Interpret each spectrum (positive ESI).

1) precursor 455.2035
109.1014 44 C8H13+
125.0962 30
127.1118 64 C8H15O+
149.0232 52
183.0990 48 C8H16NaO3+
189.0156 49 C8H6NaO4+
315.1197 31 C16H20NaO5+ loss of C8H12O2
329.0991 35 C16H18NaO6+ loss of C8H14O
331.1147 100 C16H20NaO6+ loss of C8H12O
455.2037 69 C24H32NaO7+ precursor
Which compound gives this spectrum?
Tentative composition C24H32NaO7+. Estimated probability 0.65. Elutes at 307 s.

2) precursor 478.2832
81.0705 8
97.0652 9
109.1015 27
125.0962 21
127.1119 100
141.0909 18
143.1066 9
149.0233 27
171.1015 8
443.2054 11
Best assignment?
Fragments with one fitting formula: 171.1015 C9H15O3+, 143.1066 C8H15O2+, 141.0909 C8H13O2+, 127.1119 C8H15O+, 109.1015 C8H13+, 97.0652 C6H9O+, 81.0705 C6H9+. Ranked ion formulas (unconfirmed): C23H44NO7S+ 0.26. Elutes at 300 s.

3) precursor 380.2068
83.0861 7 C6H11+
89.0602 47 C4H9O2+
109.1015 64 C8H13+
125.0962 14
127.1119 100 C8H15O+
128.1152 10
149.0233 83
161.0727 10
219.0651 66 C12H11O4+ loss of C8H19NO2
221.0808 7 C12H13O4+ loss of C8H17NO2
Best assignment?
Likely formula C20H26O6 ([M+NH4]+, ion C20H30NO6+). Likely class: Benzene and substituted derivatives. Estimated probability 0.86. Elutes at 299 s.

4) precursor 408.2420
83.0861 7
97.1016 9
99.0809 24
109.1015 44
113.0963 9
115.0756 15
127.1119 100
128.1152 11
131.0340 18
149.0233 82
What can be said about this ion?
Ranked ion formulas (unconfirmed): C19H38NO6S+ 0.61. Top candidate: [M+H]+ of C19H37NO6S. If C19H38NO6S+: fragment formulas: 131.0340 C5H7O4+, 127.1119 C8H15O+, 115.0756 C6H11O2+, 113.0963 C7H13O+, 109.1015 C8H13+, 99.0809 C6H11O+, 97.1016 C7H13+, 83.0861 C6H11+. Elutes at 303 s.

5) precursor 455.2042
109.1015 24 C8H13+
127.0755 20 C7H11O2+
127.1118 36 C8H15O+
149.0233 38
167.1042 34 C8H16NaO2+
189.0157 20 C8H6NaO4+
315.1199 58 C16H20NaO5+ loss of C8H12O2
331.1147 19 C16H20NaO6+ loss of C8H12O
385.1618 33 C20H26NaO6+ loss of C4H6O
455.2039 100 C24H32NaO7+ precursor
Annotation?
Tentative composition C24H32NaO7+. Estimated probability 0.65. Elutes at 301 s.

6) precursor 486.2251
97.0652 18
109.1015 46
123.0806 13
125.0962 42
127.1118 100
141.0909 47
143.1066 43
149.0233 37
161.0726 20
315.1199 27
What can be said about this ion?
Ranked ion formulas (unconfirmed): C23H37NO8P+ 0.70. If C23H37NO8P+: peaks explained: 315.1199 C11H24O8P+, 143.1066 C8H15O2+, 141.0909 C8H13O2+, 127.1118 C8H15O+, 109.1015 C8H13+, 97.0652 C6H9O+. Elutes at 305 s.

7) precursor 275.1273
81.0704 21 C6H9+ loss of C10H10O4
83.0860 14 C6H11+ loss of C10H8O4
85.0289 10 C4H5O2+ loss of C12H14O2
99.0808 14 C6H11O+ loss of C10H8O3
109.1014 28 C8H13+ loss of C8H6O4
111.1171 8 C8H15+ loss of C8H4O4
127.0755 15 C7H11O2+ loss of C9H8O2
127.1118 77 C8H15O+ loss of C8H4O3
128.1151 9
149.0232 100
What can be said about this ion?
Likely formula C16H18O4 ([M+H]+, ion C16H19O4+). Estimated probability 0.84. Elutes at 306 s.

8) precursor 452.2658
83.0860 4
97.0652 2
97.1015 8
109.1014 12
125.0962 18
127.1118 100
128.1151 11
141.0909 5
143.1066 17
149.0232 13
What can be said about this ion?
Fragments with one fitting formula: 143.1066 C8H15O2+, 127.1118 C8H15O+, 109.1014 C8H13+, 97.1015 C7H13+. Ranked ion formulas (unconfirmed): C24H38NO7+ 0.16. Elutes at 307 s.

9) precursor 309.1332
81.0704 7 C6H9+
83.0861 14 C6H11+
97.1016 41 C7H13+
107.0858 10 C8H11+
109.1015 16 C8H13+
125.0962 56
143.1067 36 C8H15O2+ loss of C8H6O4
149.0233 100
150.0266 7
167.0337 6 C8H7O4+ loss of C8H14O2
What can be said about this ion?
Likely Mono-(2-ethyl-5-carboxypentyl) phthalate, CCC(CCCC(=O)O)COC(=O)c1ccccc1C(=O)O or a close isomer (C16H20O6, [M+H]+). Estimated probability 0.80. Elutes at 303 s.
Candidates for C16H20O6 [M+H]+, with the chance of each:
  Mono-(2-ethyl-5-carboxypentyl) phthalate, CCC(CCCC(=O)O)COC(=O)c1ccccc1C(=O)O 24%
  mono[2-(carboxymethyl)hexyl] phthalate, CCCCC(COC(=O)c1ccccc1C(=O)O)CC(=O)O 18%
  mono(7-carboxyheptyl) phthalate, O=C(O)CCCCCCCOC(=O)c1ccccc1C(=O)O 4%
  Mono(2-ethyl-5-carboxypentyl) terephthalate, CCC(CCCC(=O)O)COC(=O)c1ccc(C(=O)O)cc1 3%
  other 51%

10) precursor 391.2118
97.0652 10 C6H9O+
97.1016 6 C7H13+
99.0809 10 C6H11O+
109.1015 8 C8H13+
115.0756 52 C6H11O2+
117.0912 6 C6H13O2+
127.1119 30 C8H15O+
149.0233 100
150.0266 9
167.0338 11 C8H7O4+
What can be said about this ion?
Likely formula C22H30O6 ([M+H]+, ion C22H31O6+). Estimated probability 0.84. Elutes at 301 s.

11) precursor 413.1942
109.1015 12 C8H13+
125.0962 13
127.1118 16 C8H15O+
139.0733 17 C6H12NaO2+
149.0233 69
150.0267 8
161.0727 31
219.0650 44 C12H11O4+ loss of C10H19NaO2
287.0886 34 C14H16NaO5+ loss of C8H14O
413.1937 100 C22H30NaO6+ precursor
Annotation?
Tentative composition C22H30NaO6+. Estimated probability 0.65. Elutes at 305 s.

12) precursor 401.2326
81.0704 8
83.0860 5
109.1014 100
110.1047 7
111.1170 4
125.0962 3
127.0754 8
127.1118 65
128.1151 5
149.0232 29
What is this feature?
Ranked ion formulas (unconfirmed): C24H33O5+ 0.86. If C24H33O5+: peaks explained: 127.1118 C8H15O+, 127.0754 C7H11O2+, 111.1170 C8H15+, 109.1014 C8H13+, 83.0860 C6H11+, 81.0704 C6H9+. Elutes at 306 s.

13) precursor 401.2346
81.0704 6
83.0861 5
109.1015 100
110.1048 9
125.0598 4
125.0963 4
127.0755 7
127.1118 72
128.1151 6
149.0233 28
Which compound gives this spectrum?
Ranked ion formulas (unconfirmed): C21H37O5S+ 0.61. Top candidate: [M+H]+ of C21H36O5S. If C21H37O5S+: assigned ions: 127.1118 C8H15O+, 127.0755 C7H11O2+, 109.1015 C8H13+, 83.0861 C6H11+, 81.0704 C6H9+. Elutes at 298 s.

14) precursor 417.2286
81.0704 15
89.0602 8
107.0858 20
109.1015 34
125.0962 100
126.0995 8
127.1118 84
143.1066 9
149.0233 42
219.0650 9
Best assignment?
Fragments with one fitting formula: 143.1066 C8H15O2+, 127.1118 C8H15O+, 109.1015 C8H13+, 107.0858 C8H11+, 89.0602 C4H9O2+, 81.0704 C6H9+. Ranked ion formulas (unconfirmed): C24H33O6+ 0.27. Elutes at 301 s.

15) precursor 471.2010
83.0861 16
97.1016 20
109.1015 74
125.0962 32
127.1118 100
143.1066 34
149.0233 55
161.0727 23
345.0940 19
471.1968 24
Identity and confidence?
Fragments with one fitting formula: 143.1066 C8H15O2+, 127.1118 C8H15O+, 109.1015 C8H13+, 97.1016 C7H13+, 83.0861 C6H11+. Elutes at 308 s.

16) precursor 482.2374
109.1015 6 C8H13+
113.0600 50 C6H9O2+
114.0632 3
125.0962 4
127.1119 100 C8H15O+
128.1152 10
141.0909 5 C8H13O2+
149.0233 10
161.0727 4
173.0808 28 C8H13O4+
What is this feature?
Tentative composition C24H36NO9+. Estimated probability 0.61. Elutes at 299 s.

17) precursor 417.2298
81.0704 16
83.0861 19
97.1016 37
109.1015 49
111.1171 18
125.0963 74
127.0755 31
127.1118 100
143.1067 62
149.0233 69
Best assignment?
Fragments with one fitting formula: 143.1067 C8H15O2+, 127.1118 C8H15O+, 127.0755 C7H11O2+, 111.1171 C8H15+, 109.1015 C8H13+, 97.1016 C7H13+, 83.0861 C6H11+, 81.0704 C6H9+. Ranked ion formulas (unconfirmed): C23H34N2O3P+ 0.48. Elutes at 308 s.

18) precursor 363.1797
83.0860 2
85.0289 2
85.0653 2
89.0602 18 C4H9O2+
109.1014 15 C8H13+
127.1118 58 C8H15O+
128.1151 6
149.0233 27
219.0650 100 C12H11O4+ loss of C8H16O2
220.0683 17
Which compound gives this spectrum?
Likely formula C20H26O6 ([M+H]+, ion C20H27O6+). Likely class: Benzene and substituted derivatives. Estimated probability 0.75. Elutes at 306 s.

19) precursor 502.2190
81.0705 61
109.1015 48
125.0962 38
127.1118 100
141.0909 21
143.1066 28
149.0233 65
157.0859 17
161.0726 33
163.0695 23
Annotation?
Fragments with one fitting formula: 157.0859 C8H13O3+, 143.1066 C8H15O2+, 141.0909 C8H13O2+, 127.1118 C8H15O+, 109.1015 C8H13+, 81.0705 C6H9+. Elutes at 300 s.

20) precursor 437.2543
81.0705 12 C6H9+
83.0861 17 C6H11+
97.1016 14 C7H13+
109.1015 45 C8H13+
125.0963 31
127.0755 23 C7H11O2+
127.1119 100 C8H15O+
129.0910 17 C7H13O2+
143.1067 32 C8H15O2+
149.0233 47
Identity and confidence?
Likely formula C24H36O7 ([M+H]+, ion C24H37O7+). This ion alone may not settle the call. Estimated probability 0.75. Elutes at 299 s.

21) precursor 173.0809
85.0653 13 C5H9O+ loss of C3H4O3
95.0496 15 C6H7O+ loss of C2H6O3
96.0529 1
113.0600 100 C6H9O2+ loss of C2H4O2
114.0632 8
131.0704 2
173.0812 2 C8H13O4+ precursor
Which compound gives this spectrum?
Likely formula C8H12O4 ([M+H]+, ion C8H13O4+). Estimated probability 0.84. Elutes at 300 s.

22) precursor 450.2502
83.0861 6 C6H11+
97.0652 14 C6H9O+
97.1016 10 C7H13+
99.0808 7 C6H11O+
109.1015 28 C8H13+
125.0962 33
127.1118 100 C8H15O+
141.0909 52 C8H13O2+
143.1066 29 C8H15O2+
149.0232 9
Identity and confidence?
Tentative composition C24H36NO7+. This ion alone may not settle the call. Estimated probability 0.54. Elutes at 301 s.

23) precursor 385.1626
109.1015 37 C8H13+
111.0419 11 C4H8NaO2+
127.1118 10 C8H15O+
149.0233 75
150.0268 10
219.0650 8 C12H11O4+ loss of C8H15NaO2
259.0575 84 C12H12NaO5+ loss of C8H14O
260.0608 9
315.1200 9 C16H20NaO5+ loss of C4H6O
385.1619 100 C20H26NaO6+ precursor
What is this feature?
Likely formula C20H26O6 ([M+Na]+, ion C20H26NaO6+). Estimated probability 0.75. Elutes at 300 s.

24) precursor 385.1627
109.1014 52 C8H13+
110.1047 5
111.0419 5 C4H8NaO2+
127.1117 4 C8H15O+
149.0233 44
150.0266 5
167.0337 4 C8H7O4+
259.0574 41 C12H12NaO5+ loss of C8H14O
260.0607 6
385.1617 100 C20H26NaO6+ precursor
Which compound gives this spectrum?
Likely formula C20H26O6 ([M+Na]+, ion C20H26NaO6+). Estimated probability 0.76. Elutes at 305 s.

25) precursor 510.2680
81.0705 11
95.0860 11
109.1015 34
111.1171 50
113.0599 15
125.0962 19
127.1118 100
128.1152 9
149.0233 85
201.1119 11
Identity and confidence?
Fragments with one fitting formula: 127.1118 C8H15O+, 113.0599 C6H9O2+, 111.1171 C8H15+, 109.1015 C8H13+, 95.0860 C7H11+, 81.0705 C6H9+. Ranked ion formulas (unconfirmed): C26H40NO9+ 0.21. Elutes at 308 s.

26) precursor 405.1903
83.0861 16 C6H11+
85.0653 18 C5H9O+
109.1015 27 C8H13+
113.0600 92 C6H9O2+
115.0756 86 C6H11O2+
127.1118 96 C8H15O+
129.0910 19 C7H13O2+
145.1222 22 C8H17O2+
149.0233 100
279.0860 17 C14H15O6+ loss of C8H14O
Best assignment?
Tentative composition C22H29O7+. Estimated probability 0.65. Elutes at 301 s.

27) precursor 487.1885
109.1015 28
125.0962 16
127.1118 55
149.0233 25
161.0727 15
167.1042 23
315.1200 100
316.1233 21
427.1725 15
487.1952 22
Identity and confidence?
Fragments with one fitting formula: 127.1118 C8H15O+, 109.1015 C8H13+. Elutes at 301 s.

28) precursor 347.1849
89.0602 100
90.0635 5
109.1015 6 C8H13+
111.1171 6 C8H15+
127.1118 3
149.0233 62
150.0266 5
163.0389 7 C9H7O3+ loss of C11H20O2
219.0651 82 C12H11O4+ loss of C8H16O
220.0684 14
What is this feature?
Likely formula C20H26O5 ([M+H]+, ion C20H27O5+). Estimated probability 0.75. Elutes at 302 s.

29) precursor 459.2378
109.1015 33 C8H13+
111.1171 11 C8H15+
127.1118 43 C8H15O+
149.0234 50
167.1044 10 C8H16NaO2+
189.0157 14 C8H6NaO4+
315.1199 16 C16H20NaO5+ loss of C8H16O2
331.1146 11 C16H20NaO6+ loss of C8H16O
333.1299 14 C16H22NaO6+ loss of C8H14O
459.2367 100 C24H36NaO7+ precursor
What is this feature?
Likely formula C24H36O7 ([M+Na]+, ion C24H36NaO7+). Estimated probability 0.83. Elutes at 305 s.

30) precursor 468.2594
81.0705 24 C6H9+
97.1016 11 C7H13+
99.0809 10 C6H11O+
109.1015 21 C8H13+
125.0963 22
127.1119 100 C8H15O+
128.1152 11
141.0910 16 C8H13O2+
143.1067 26 C8H15O2+
149.0233 31
What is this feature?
Likely formula C24H34O8 ([M+NH4]+, ion C24H38NO8+). Estimated probability 0.78. Elutes at 301 s.

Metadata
Source given for the study: Bike
Acquired on: Q Exactive
Study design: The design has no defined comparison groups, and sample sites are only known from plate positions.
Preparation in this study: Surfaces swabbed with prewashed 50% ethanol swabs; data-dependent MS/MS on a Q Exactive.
Extract: 50% ethanol swab
Material: swab of bike, helmet or lock surface
Setting: bike and helmet surfaces
Study: Wide MS Course Human Habitat Group 1
Accession: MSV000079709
